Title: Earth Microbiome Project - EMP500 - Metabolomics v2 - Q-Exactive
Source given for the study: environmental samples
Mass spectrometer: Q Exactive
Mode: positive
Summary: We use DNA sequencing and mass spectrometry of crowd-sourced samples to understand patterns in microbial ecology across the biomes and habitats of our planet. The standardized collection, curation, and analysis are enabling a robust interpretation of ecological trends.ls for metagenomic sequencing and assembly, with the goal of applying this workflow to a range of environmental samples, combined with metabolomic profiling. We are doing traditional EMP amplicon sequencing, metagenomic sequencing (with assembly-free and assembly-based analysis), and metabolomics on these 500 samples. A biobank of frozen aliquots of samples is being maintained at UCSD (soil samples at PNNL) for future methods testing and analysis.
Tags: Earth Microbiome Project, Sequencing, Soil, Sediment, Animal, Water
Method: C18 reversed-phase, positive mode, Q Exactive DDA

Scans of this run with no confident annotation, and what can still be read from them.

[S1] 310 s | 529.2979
strong (>30%): 81.070 [C6H9+] 95.086 [C7H11+] 107.086 [C8H11+] 109.101 [C8H13+] 119.085 [C9H11+] 121.101 123.044 [C7H7O2+] 133.101 [C10H13+] 147.117 [C11H15+] 161.133 [C12H17+] 163.148 [C12H19+] 189.164 [C14H21+] 203.180 [C15H23+] 449.342 [C31H45O2+ (SO3 lost)]
Assignment: Ion formula probably C31H45O5S+. Confidence 0.70.

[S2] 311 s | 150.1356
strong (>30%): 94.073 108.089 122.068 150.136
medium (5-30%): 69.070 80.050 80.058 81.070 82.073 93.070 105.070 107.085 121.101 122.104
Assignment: The ion is C11H17+. What was isolated is the M+1 isotope of that ion.

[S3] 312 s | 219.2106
strong (>30%): 95.085 [C7H11+] 107.086 [C8H11+] 109.101 [C8H13+] 123.044 123.117 [C9H15+ (C7H12 lost)] 149.132 [C11H17+ (C5H10 lost)] 163.075 163.148 [C12H19+ (C4H8 lost)] 201.139 219.211 [precursor]
medium (5-30%): 58.066 81.070 [C6H9+] 121.101 135.117
Assignment: The ion is C16H27+. Confidence 0.99.

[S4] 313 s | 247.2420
strong (>30%): 81.070 [C6H9+] 95.085 [C7H11+] 109.101 [C8H13+] 123.044 123.117 [C9H15+] 137.132 [C10H17+] 177.164 [C13H21+ (C5H10 lost)] 247.242 [precursor]
medium (5-30%): 69.070 [C5H9+] 107.085 [C8H11+] 121.101 135.117 149.132 [C11H17+ (C7H14 lost)] 163.148 [C12H19+ (C6H12 lost)]
Assignment: The ion is C18H31+. Confidence 1.00.

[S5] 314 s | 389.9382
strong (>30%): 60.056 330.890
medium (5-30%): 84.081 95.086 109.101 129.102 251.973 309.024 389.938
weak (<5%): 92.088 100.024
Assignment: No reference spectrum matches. Formula: undetermined. Small ions: 129.102 C6H13N2O+, 109.101 C8H13+, 95.086 C7H11+, 84.081 C5H10N+.

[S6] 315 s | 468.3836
strong (>30%): 191.179 [C14H23+] 192.183
medium (5-30%): 81.070 [C6H9+] 95.086 [C7H11+] 109.101 [C8H13+] 121.101 123.044 [C7H7O2+] 123.117 [C9H15+] 135.117 149.132 [C11H17+] 163.075 [C10H11O2+] 163.148 [C12H19+] 190.171 [C14H22+•] 215.179 [C16H23+]
Assignment: Ion formula probably C31H50NO2+. Another ion of the same compound would help confirm this. Confidence 0.85.

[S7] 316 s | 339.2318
strong (>30%): 81.070 [C6H9+] 95.086 [C7H11+] 123.044 [C7H7O2+] 123.117 [C9H15+] 339.232 [precursor]
medium (5-30%): 109.101 [C8H13+] 137.060 [C8H9O2+] 149.060 [C9H9O2+] 161.132 [C12H17+] 163.075 [C10H11O2+] 177.091 [C11H13O2+] 203.000 215.107 [C14H15O2+] 217.195 [C16H25+]
Assignment: Ion formula probably C23H31O2+. Confidence 0.78.

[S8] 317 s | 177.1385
strong (>30%): 177.139 [precursor]
medium (5-30%): 69.070 [C5H9+] 81.070 [C6H9+ (C5H8N2 lost)] 93.070 [C7H9+ (C4H8N2 lost)] 95.085 [C7H11+ (C4H6N2 lost)] 107.049 107.085 [C8H11+ (C3H6N2 lost)] 109.101 [C8H13+ (C3H4N2 lost)] 121.101 123.044 135.044 135.117 149.060 149.096
Assignment: Ion formula probably C11H17N2+. Confidence 0.70.

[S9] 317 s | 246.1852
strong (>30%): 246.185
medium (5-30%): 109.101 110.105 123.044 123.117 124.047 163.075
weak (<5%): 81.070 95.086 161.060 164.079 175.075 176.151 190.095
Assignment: Ion formula probably C16H24NO+.

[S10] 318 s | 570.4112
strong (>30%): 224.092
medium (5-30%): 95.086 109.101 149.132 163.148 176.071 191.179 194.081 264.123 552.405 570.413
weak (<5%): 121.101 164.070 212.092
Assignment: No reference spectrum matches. Tentative formulas, best first: C30H56N3O7+ 0.31. Small ions: 163.148 C12H19+, 149.132 C11H17+, 109.101 C8H13+, 95.086 C7H11+.

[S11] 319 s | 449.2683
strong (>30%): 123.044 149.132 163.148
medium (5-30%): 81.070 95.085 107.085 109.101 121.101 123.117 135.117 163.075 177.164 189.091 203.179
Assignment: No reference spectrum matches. Tentative formulas, best first: C29H37O4+ 0.85. If right, neutral C29H36O4, [M+H]+. Assuming C29H37O4+: assigned ions: 203.179 C15H23+, 189.091 C12H13O2+, 177.164 C13H21+, 163.148 C12H19+, 163.075 C10H11O2+, 149.132 C11H17+, 123.117 C9H15+, 123.044 C7H7O2+, 109.101 C8H13+, 107.085 C8H11+, 95.085 C7H11+, 81.070 C6H9+.

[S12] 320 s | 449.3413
strong (>30%): 123.044 [C7H7O2+] 149.132 [C11H17+] 163.148 [C12H19+] 449.341 [precursor]
medium (5-30%): 81.070 [C6H9+] 95.085 [C7H11+] 107.086 [C8H11+] 109.101 [C8H13+] 121.101 135.117 163.075 [C10H11O2+] 177.164 [C13H21+] 189.091 [C12H13O2+] 203.179 [C15H23+]
Assignment: Ion formula probably C31H45O2+. Likely class: Prenol lipids. Confidence 0.89.

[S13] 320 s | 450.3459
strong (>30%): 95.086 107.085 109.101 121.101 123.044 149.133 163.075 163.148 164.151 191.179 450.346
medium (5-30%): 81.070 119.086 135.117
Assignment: Ion formula probably C31H45O2+. What was isolated is the M+1 isotope of that ion. Confidence 0.66.

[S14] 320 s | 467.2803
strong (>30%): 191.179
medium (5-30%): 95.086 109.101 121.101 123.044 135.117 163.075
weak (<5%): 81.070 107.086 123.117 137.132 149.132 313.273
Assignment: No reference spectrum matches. Tentative formulas, best first: C29H39O5+ 0.41. Small ions: 123.044 C7H7O2+, 109.101 C8H13+, 95.086 C7H11+.

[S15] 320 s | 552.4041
strong (>30%): 224.092 [C11H14NO4+]
medium (5-30%): 95.085 [C7H11+] 109.101 [C8H13+] 149.133 [C11H17+] 163.148 [C12H19+] 164.070 [C9H10NO2+] 176.070 [C10H10NO2+] 194.081 [C10H12NO3+] 212.092 [C10H14NO4+] 264.123 [C14H18NO4+] 552.404 [precursor]
weak (<5%): 81.070 [C6H9+] 135.117 191.179
Assignment: Ion formula probably C35H54NO4+. Confidence 0.70.
